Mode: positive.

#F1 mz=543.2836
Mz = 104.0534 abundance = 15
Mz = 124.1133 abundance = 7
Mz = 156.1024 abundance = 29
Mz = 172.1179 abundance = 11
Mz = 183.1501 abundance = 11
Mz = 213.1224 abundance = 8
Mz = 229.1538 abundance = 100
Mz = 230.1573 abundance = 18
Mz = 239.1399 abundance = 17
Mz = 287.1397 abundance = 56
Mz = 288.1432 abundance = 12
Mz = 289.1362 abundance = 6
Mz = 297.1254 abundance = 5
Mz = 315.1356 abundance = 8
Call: Tentative composition C25H43N4O7S+. Estimated probability 0.71. RT = 5.2 min.
Peak formulas, by exact mass: 104.0534 C4H10NS+; 124.1133 C8H14N+; 156.1024 C8H14NO2+; 172.1179 C9H18NS+; 183.1501 C10H19N2O+; 229.1538 C11H21N2O3+; 239.1399 C12H19N2O3+

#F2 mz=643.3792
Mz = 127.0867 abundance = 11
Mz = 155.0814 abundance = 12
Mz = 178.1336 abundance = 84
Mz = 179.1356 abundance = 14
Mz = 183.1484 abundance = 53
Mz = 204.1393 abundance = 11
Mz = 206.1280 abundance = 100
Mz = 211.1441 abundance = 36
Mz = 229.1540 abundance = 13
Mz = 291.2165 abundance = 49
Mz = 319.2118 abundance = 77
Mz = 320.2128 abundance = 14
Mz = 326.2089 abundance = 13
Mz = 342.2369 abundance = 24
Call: Likely formula C33H50N6O7 ([M+H]+, ion C33H51N6O7+). A better scan would help confirm this. Estimated probability 0.75. RT = 5.3 min.
Peak formulas, by exact mass: 127.0867 C6H11N2O+; 155.0814 C7H11N2O2+; 178.1336 C10H16N3+; 204.1393 C13H18NO+; 211.1441 C11H19N2O2+; 229.1540 C11H21N2O3+

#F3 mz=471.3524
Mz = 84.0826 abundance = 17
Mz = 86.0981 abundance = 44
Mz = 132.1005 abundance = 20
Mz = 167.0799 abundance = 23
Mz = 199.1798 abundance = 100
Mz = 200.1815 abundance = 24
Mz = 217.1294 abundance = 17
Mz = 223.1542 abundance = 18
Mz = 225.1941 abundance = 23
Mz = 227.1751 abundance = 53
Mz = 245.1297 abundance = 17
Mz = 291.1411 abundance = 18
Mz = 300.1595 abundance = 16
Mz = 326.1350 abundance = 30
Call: Tentative composition C24H47N4O5+. The call may need more than this one scan. Estimated probability 0.56. RT = 5.3 min.
Peak formulas, by exact mass: 84.0826 C5H10N+; 86.0981 C5H12N+; 199.1798 C11H23N2O+; 217.1294 C8H17N4O3+; 227.1751 C12H23N2O2+; 245.1297 C14H17N2O2+; 300.1595 C13H22N3O5+

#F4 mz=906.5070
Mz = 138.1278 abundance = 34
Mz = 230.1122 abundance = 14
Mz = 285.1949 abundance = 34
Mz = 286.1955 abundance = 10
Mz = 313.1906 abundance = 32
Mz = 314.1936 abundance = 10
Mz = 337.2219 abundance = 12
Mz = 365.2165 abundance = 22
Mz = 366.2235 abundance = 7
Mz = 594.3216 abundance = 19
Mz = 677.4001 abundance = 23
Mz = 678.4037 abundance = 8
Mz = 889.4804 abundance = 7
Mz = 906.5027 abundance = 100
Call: Tentative composition C46H68N9O10+. Another ion of the same compound would help confirm this. Estimated probability 0.59. RT = 5.3 min.
Peak formulas, by exact mass: 138.1278 C9H16N+; 889.4804 C46H65N8O10+; 906.5027 C46H68N9O10+ precursor

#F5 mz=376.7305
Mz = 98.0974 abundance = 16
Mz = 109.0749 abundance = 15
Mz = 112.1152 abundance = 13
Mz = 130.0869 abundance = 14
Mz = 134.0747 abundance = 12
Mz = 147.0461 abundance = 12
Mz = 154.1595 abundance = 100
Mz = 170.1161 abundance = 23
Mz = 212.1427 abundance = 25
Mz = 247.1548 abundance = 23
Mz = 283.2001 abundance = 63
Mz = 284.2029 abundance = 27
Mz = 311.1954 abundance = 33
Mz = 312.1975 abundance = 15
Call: Small ions: 154.1595 C10H20N+, 98.0974 C6H12N+. RT = 5.3 min

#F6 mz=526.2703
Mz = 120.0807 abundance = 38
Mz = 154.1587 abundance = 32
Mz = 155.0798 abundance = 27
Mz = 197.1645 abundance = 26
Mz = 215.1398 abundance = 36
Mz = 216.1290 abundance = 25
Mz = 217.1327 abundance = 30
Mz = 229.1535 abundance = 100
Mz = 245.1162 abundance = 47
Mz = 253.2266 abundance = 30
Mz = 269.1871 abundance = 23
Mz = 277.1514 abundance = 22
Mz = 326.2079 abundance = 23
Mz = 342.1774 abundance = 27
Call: Small ions: 154.1587 C10H20N+. RT = 5.3 min

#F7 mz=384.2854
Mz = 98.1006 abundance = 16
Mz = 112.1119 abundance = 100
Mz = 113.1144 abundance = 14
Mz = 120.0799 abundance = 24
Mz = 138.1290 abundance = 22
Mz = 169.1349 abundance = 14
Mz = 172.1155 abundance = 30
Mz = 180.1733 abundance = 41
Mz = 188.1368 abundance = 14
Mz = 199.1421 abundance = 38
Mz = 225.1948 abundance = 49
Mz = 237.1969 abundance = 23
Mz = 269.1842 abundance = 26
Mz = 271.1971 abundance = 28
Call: Small ions: 138.1290 C9H16N+, 112.1119 C7H14N+. Ranked ion formulas (unconfirmed): C20H38N3O4+ (score 0.22, explains 65%). RT = 5.4 min

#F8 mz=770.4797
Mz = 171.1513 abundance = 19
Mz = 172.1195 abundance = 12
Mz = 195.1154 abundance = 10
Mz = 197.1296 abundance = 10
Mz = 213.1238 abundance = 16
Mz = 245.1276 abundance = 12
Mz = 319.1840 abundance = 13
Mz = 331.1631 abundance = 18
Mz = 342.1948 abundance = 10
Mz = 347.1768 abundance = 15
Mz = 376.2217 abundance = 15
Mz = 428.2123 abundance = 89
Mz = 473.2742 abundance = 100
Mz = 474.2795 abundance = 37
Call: Likely formula C40H63N7O8 ([M+H]+, ion C40H64N7O8+). Likely class: Polypeptides. A better scan would help confirm this. Estimated probability 0.85. RT = 5.4 min.
Peak formulas, by exact mass: 171.1513 C9H19N2O+; 172.1195 C6H14N5O+; 197.1296 C10H17N2O2+; 213.1238 C10H17N2O3+
Ranked candidates for C40H63N7O8 [M+H]+: CC(C)CC(NC(=O)C(Cc1ccccc1)NC(=O)C1CCCN1C(=O)C1CCCN1C(=O)C(NC(=O)C(NC(=O)C(N)C(C)C)C(C)C)C(C)C)C(=O)O (in silico) (0.13); other (0.87)

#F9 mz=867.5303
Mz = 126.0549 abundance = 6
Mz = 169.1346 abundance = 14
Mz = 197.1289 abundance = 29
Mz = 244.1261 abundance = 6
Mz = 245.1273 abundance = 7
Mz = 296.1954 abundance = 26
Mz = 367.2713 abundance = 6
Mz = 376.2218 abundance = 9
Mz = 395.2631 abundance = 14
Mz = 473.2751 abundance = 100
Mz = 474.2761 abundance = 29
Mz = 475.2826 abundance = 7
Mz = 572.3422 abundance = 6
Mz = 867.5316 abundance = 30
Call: Likely formula C45H70N8O9 ([M+H]+, ion C45H71N8O9+). Estimated probability 0.79. RT = 5.5 min.
Peak formulas, by exact mass: 126.0549 C6H8NO2+; 169.1346 C9H17N2O+; 197.1289 C10H17N2O2+; 244.1261 C5H18N5O6+; 867.5316 C45H71N8O9+ precursor

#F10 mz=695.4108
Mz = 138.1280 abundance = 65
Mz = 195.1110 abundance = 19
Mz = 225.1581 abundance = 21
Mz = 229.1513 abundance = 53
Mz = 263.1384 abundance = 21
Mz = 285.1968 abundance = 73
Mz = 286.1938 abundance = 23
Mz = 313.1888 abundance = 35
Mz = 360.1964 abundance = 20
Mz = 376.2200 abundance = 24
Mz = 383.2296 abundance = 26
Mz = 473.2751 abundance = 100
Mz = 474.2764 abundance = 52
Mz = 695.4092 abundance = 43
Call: No confident match or formula. RT = 5.7 min

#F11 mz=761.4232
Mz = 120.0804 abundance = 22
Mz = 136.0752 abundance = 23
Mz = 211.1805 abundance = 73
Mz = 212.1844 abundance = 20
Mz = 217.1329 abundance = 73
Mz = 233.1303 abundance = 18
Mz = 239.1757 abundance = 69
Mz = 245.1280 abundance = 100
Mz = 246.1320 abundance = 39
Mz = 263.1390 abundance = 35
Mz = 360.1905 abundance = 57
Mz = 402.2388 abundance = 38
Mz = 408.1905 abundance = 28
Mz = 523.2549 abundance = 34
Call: Not annotated. RT = 5.7 min

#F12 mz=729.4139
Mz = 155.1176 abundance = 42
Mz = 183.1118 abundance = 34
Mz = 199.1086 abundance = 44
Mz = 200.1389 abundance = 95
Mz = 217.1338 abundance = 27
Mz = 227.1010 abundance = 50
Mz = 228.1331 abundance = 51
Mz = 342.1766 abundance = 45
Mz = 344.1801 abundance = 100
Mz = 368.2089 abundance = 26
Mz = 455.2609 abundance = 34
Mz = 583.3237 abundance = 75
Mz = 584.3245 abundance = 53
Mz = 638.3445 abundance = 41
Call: Unknown. RT = 5.7 min

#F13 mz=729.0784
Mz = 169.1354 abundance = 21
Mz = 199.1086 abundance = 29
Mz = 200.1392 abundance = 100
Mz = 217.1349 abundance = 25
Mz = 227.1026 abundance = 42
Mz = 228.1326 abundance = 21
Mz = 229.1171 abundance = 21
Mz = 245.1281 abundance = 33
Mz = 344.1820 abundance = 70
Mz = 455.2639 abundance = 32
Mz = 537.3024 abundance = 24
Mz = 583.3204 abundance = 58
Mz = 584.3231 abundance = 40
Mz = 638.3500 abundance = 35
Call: Unassigned. RT = 5.7 min

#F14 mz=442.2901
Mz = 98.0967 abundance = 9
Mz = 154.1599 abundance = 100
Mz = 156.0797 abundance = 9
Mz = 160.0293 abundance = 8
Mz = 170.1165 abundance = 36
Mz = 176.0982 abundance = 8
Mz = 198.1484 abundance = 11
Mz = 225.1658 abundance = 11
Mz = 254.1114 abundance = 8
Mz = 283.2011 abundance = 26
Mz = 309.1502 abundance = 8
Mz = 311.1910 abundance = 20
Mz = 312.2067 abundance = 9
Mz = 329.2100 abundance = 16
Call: Small ions: 154.1599 C10H20N+, 98.0967 C6H12N+. RT = 5.8 min

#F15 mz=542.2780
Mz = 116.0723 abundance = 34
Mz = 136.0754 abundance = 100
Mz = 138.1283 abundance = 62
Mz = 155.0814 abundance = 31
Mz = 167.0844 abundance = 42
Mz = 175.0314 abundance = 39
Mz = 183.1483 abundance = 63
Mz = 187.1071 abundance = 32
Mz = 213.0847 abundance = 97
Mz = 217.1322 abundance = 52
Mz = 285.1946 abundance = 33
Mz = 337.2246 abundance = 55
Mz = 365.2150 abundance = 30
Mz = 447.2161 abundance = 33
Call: Small ions: 116.0723 C5H10NO2+. RT = 5.8 min

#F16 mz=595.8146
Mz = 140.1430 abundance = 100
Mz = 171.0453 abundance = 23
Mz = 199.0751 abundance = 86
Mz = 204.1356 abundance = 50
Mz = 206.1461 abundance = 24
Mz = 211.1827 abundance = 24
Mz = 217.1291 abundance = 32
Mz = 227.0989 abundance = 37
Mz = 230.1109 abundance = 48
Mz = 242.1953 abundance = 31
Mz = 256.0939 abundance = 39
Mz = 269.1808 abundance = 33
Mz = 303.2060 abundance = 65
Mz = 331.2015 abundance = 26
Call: Small ions: 140.1430 C9H18N+. RT = 5.8 min

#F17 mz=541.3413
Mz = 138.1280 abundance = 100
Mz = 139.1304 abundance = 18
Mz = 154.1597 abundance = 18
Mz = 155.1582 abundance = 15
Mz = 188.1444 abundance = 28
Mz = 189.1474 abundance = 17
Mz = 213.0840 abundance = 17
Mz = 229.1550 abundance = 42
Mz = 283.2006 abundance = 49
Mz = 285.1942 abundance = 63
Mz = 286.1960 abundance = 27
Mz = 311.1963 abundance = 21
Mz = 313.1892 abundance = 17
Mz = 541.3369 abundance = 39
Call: Small ions: 154.1597 C10H20N+. RT = 5.9 min

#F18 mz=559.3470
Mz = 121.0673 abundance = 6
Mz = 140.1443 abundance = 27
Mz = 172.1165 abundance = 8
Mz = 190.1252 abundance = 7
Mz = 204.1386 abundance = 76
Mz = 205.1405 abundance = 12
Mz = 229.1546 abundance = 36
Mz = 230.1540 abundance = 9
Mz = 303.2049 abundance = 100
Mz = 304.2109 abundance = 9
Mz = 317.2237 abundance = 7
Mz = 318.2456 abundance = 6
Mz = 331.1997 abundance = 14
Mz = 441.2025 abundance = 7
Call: Tentative composition C30H47N4O6+. Estimated probability 0.51. RT = 5.9 min.
Peak formulas, by exact mass: 140.1443 C9H18N+; 190.1252 C12H16NO+; 204.1386 C13H18NO+; 229.1546 C11H21N2O3+; 230.1540 C15H20NO+; 317.2237 C19H29N2O2+; 318.2456 C20H32NO2+

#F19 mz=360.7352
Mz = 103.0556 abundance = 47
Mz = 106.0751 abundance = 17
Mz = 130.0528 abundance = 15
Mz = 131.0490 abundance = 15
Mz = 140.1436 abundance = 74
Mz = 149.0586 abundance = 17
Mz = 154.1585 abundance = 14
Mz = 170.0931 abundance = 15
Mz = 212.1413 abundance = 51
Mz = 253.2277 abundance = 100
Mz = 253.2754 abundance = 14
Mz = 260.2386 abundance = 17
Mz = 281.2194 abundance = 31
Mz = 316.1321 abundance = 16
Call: Small ions: 154.1585 C10H20N+, 140.1436 C9H18N+. RT = 6.1 min

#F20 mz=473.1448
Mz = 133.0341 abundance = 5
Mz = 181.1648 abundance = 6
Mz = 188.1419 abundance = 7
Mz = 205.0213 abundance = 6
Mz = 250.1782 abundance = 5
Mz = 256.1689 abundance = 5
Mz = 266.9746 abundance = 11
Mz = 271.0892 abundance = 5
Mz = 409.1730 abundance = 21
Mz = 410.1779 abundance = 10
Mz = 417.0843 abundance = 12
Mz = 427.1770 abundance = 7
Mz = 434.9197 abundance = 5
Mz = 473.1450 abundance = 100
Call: Neutral losses: C4H8 to 417.0843. RT = 6.2 min

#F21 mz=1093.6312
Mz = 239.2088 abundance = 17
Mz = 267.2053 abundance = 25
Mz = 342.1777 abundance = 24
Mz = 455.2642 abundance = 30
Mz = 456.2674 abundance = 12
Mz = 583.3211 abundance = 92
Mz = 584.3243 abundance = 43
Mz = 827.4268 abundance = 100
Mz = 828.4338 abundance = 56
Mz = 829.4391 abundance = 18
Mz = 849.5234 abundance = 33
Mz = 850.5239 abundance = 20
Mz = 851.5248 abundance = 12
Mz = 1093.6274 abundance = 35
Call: No confident match or formula. RT = 6.2 min

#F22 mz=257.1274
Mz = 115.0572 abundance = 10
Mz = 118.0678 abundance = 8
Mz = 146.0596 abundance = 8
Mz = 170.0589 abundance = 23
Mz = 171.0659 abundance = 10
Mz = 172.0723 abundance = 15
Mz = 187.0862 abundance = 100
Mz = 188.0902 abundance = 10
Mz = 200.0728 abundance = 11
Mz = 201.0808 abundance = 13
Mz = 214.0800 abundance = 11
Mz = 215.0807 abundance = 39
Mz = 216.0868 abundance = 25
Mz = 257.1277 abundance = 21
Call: Tentative composition C15H17N2O2+. Estimated probability 0.90. RT = 6.4 min.
Peak formulas, by exact mass: 146.0596 C9H8NO+; 170.0589 C11H8NO+; 187.0862 C11H11N2O+; 200.0728 C12H10NO2+; 215.0807 C12H11N2O2+; 257.1277 C15H17N2O2+ precursor

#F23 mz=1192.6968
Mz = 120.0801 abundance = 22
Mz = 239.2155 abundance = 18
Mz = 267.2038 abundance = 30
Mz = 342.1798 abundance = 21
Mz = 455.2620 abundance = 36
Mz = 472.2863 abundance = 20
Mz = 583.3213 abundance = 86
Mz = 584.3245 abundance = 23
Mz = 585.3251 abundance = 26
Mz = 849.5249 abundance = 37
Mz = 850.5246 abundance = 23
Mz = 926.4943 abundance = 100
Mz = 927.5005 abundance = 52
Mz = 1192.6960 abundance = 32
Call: Tentative composition C60H94N11O14+. Estimated probability 0.59. RT = 6.4 min.
Peak formulas, by exact mass: 120.0801 C8H10N+; 1192.6960 C60H94N11O14+ precursor

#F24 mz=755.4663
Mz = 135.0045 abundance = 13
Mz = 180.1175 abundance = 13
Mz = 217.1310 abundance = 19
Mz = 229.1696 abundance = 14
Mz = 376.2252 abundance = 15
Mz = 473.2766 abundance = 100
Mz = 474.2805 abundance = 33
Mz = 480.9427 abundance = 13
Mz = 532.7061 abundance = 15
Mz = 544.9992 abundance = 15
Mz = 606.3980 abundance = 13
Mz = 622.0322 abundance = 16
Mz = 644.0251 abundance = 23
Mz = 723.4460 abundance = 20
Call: Neutral losses: CH4O to 723.4460. RT = 6.5 min

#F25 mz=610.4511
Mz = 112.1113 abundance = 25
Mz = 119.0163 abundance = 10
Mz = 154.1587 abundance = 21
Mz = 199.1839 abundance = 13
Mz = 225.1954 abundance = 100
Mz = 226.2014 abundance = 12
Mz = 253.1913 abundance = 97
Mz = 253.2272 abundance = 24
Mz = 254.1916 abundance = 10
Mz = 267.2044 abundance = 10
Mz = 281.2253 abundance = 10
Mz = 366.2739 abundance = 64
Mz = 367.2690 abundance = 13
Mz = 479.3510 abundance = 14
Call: Small ions: 154.1587 C10H20N+, 112.1113 C7H14N+. RT = 6.6 min

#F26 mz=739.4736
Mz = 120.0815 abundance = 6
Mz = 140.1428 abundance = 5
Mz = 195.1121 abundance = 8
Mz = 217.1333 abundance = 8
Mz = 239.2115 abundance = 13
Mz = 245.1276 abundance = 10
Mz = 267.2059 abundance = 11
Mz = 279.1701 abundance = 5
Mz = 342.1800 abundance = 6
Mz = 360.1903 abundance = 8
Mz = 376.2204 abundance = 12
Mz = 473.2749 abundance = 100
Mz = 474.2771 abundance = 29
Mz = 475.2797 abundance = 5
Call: Likely formula C40H62N6O7 ([M+H]+, ion C40H63N6O7+). Estimated probability 0.87. RT = 6.7 min.
Peak formulas, by exact mass: 120.0815 C8H10N+; 140.1428 C9H18N+; 217.1333 C13H17N2O+; 239.2115 C14H27N2O+

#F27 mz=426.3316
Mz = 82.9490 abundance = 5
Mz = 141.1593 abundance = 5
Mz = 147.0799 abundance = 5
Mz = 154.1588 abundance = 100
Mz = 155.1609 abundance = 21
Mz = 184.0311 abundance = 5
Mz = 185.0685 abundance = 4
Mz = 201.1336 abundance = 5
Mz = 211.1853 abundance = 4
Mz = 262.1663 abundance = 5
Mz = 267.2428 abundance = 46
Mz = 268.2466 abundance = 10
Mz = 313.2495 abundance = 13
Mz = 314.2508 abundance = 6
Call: Tentative composition C23H44N3O4+. Estimated probability 0.60. RT = 7.0 min.
Peak formulas, by exact mass: 147.0799 C10H11O+; 154.1588 C10H20N+; 267.2428 C16H31N2O+; 313.2495 C17H33N2O3+

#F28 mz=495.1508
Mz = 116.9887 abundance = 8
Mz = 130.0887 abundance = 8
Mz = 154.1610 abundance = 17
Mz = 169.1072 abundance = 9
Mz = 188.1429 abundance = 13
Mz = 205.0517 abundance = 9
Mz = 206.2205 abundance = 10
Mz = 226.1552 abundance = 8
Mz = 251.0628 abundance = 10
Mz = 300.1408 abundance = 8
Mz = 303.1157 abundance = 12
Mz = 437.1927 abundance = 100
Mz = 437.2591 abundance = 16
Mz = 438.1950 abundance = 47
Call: Small ions: 154.1610 C10H20N+. RT = 7.2 min

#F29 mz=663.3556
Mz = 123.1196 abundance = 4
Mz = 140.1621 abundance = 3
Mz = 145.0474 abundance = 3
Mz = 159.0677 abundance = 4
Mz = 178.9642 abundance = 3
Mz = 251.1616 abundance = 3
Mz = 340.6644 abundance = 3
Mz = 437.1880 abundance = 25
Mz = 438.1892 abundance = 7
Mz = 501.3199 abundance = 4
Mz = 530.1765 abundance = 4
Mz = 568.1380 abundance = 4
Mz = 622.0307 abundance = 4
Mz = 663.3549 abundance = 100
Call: The ion is C30H56NaO14+. Another ion of the same compound would help confirm this. RT = 7.2 min

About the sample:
Sample origin: Staphylococcus aureus
Acquired on: maxis
Preparation in this study: Untargeted reversed-phase C18 HRLC-MS/MS on a Bruker maxis instrument.
Medium: RPMI
Title: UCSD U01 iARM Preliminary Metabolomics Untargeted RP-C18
